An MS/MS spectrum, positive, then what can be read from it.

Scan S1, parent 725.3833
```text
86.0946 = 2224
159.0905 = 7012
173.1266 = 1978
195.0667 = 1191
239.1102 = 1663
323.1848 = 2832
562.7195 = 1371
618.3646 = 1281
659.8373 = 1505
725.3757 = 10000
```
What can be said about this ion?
By mass alone: 159.0905 C10H11N2+. Commonly read as 159.0905 (tryptophan immonium), though other structures fit. Retention 2.6 min.

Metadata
Organism or sample type: Homo sapiens
Acquired on: maXis 4G
Preparation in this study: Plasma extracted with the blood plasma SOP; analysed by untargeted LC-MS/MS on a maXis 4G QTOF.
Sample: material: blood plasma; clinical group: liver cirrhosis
Dataset: Nobel twin study blood plasma
